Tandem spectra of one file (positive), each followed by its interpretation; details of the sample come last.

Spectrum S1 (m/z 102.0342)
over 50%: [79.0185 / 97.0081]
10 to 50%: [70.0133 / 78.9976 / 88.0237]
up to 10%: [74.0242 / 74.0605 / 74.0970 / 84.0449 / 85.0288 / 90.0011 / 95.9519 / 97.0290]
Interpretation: Formula: undetermined. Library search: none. RT 344 s.

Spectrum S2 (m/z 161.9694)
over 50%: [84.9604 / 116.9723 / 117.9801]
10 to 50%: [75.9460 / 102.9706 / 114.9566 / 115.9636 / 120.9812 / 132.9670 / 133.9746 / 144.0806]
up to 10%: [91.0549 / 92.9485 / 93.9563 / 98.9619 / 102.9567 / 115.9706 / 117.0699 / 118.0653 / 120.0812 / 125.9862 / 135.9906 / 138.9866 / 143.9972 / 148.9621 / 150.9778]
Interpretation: Likely inorganic or metal-containing ion. RT 330 s.

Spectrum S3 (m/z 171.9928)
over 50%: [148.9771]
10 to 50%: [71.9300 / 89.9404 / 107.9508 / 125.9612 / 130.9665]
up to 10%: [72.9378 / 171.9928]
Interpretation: Likely inorganic or metal-containing ion. RT 323 s.

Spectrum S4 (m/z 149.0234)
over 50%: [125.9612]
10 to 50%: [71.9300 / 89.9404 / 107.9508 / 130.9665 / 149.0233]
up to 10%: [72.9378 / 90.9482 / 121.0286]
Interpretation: Likely inorganic or metal-containing ion. RT 337 s.

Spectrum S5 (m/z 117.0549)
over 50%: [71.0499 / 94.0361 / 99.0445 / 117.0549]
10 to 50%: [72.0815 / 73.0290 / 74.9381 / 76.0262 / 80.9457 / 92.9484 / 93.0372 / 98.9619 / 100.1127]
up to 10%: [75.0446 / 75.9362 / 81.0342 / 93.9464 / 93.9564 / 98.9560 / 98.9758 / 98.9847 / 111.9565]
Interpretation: C5H9O3+; most likely C5H8O3 as [M+H]+. No structure assigned. RT 326 s.

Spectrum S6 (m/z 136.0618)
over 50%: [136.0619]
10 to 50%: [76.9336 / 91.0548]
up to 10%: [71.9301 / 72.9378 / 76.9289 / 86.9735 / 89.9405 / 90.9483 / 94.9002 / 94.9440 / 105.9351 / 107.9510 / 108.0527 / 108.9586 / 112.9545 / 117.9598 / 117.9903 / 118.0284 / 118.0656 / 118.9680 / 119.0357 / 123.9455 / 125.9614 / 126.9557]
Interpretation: Tentative composition C5H6N5+. RT 333 s.

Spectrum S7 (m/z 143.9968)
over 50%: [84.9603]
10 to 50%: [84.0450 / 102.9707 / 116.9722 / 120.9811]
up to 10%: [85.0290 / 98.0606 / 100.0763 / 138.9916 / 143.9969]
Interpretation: Formula: undetermined. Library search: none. RT 336 s.

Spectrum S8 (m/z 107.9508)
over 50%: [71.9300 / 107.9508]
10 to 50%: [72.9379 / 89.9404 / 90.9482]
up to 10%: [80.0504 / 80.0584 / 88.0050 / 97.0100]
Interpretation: Likely inorganic or metal-containing ion. RT 332 s.

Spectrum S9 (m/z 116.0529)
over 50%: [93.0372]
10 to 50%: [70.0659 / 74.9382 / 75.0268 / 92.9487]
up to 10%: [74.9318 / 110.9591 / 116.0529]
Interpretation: Tentative composition C5H10NS+. This spectrum alone may not be enough to confirm it. Much of the strong signal is not assigned to this ion. RT 328 s.

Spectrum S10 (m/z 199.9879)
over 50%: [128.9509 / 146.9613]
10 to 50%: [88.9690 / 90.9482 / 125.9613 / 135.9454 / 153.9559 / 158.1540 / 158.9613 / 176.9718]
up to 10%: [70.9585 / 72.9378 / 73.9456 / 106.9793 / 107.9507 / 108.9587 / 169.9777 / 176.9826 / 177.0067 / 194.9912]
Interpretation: Likely inorganic or metal-containing ion. RT 330 s.

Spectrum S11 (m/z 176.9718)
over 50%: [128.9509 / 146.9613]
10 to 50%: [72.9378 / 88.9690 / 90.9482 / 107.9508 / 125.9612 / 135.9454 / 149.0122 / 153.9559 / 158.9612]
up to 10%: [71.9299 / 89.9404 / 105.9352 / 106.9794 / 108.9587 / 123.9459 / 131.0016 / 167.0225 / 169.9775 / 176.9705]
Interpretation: Likely inorganic or metal-containing ion. RT 326 s.

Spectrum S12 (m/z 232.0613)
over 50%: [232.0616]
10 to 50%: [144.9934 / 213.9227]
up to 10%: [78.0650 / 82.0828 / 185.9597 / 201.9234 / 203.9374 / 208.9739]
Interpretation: [M+Na]+ of C7H15NO4S: 3[N-Morpholino]propane sulfonic acid, O=S(=O)(O)CCCN1CCOCC1, or an isomer much like it. RT 337 s.

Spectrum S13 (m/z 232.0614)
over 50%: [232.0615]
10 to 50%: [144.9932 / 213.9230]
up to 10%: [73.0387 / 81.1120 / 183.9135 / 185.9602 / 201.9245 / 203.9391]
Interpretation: Ion formula C7H15NNaO4S+; adduct and structure open. RT 360 s.

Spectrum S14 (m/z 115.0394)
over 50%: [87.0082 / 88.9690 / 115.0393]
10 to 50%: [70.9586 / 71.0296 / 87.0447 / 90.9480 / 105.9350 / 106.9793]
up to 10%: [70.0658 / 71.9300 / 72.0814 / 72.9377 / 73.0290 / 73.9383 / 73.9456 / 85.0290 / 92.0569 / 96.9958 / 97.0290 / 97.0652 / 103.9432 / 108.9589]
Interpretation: Mass differences fit CO to 87.0447, C2H4 to 87.0082. By mass alone: 97.0290 C5H5O2+, 87.0447 C4H7O2+, 87.0082 C3H3O3+. Formula: undetermined. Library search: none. RT 331 s.

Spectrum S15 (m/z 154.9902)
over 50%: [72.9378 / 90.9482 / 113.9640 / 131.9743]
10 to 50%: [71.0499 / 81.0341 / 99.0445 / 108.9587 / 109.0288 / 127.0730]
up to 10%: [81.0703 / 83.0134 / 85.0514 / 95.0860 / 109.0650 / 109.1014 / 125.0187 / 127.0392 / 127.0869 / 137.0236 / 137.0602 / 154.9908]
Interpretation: Likely inorganic or metal-containing ion. RT 324 s.

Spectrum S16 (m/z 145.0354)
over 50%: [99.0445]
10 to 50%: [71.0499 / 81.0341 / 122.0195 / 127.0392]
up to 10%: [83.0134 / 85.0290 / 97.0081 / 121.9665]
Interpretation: Formula: undetermined. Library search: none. RT 333 s.

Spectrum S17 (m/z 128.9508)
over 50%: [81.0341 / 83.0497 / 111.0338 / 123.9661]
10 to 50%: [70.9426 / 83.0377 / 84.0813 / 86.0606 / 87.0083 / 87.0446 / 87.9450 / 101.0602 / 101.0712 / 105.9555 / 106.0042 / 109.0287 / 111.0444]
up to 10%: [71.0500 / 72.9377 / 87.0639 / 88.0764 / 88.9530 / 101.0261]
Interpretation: Formula: undetermined. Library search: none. RT 335 s.

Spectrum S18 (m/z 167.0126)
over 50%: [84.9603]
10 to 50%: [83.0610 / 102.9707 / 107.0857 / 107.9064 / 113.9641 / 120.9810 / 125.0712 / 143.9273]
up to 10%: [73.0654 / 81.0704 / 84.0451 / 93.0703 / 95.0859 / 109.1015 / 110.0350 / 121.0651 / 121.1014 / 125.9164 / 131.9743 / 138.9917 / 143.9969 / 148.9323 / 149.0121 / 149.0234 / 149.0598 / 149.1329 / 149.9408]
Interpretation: Formula: undetermined. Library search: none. RT 323 s.

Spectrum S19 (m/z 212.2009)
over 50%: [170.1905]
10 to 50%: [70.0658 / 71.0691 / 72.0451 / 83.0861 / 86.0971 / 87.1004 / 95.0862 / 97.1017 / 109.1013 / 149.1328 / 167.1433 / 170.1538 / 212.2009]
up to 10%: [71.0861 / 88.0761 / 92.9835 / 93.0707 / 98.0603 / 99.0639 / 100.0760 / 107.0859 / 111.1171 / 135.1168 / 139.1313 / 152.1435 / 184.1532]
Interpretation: C13H26NO+; most likely C13H25NO as [M+H]+. No structure assigned. RT 329 s.
Assigned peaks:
  m/z 212.2009 precursor
  m/z 170.1905 C11H24N+ (loss of C2H2O)
  m/z 170.1538 C10H20NO+ (loss of C3H6)
  m/z 167.1433 C11H19O+ (loss of C2H7N)
  m/z 152.1435 C10H18N+ (loss of C3H8O)
  m/z 149.1328 C11H17+ (loss of C2H9NO)
  m/z 135.1168 C10H15+ (loss of C3H11NO)
  m/z 111.1171 C8H15+ (loss of C5H11NO)
  m/z 109.1013 C8H13+ (loss of C5H13NO)
  m/z 107.0859 C8H11+ (loss of C5H15NO)
  m/z 100.0760 C5H10NO+ (loss of C8H16)
  m/z 98.0603 C5H8NO+ (loss of C8H18)
  m/z 97.1017 C7H13+ (loss of C6H13NO)
  m/z 95.0862 C7H11+ (loss of C6H15NO)
  m/z 93.0707 C7H9+ (loss of C6H17NO)
  m/z 88.0761 C4H10NO+ (loss of C9H16)
  m/z 86.0971 C5H12N+ (loss of C8H14O)
  m/z 83.0861 C6H11+ (loss of C7H15NO)
  m/z 72.0451 C3H6NO+ (loss of C10H20)
  m/z 71.0861 C5H11+ (loss of C8H15NO)
  m/z 70.0658 C4H8N+ (loss of C9H18O)
Structure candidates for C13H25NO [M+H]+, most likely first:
  N-undec-10-enylacetamide, C=CCCCCCCCCCNC(C)=O 13%
  none of these 87%

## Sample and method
Run type: blank
Method: UHPLC Q Exactive Orbitrap
Study: Ocean Sediments
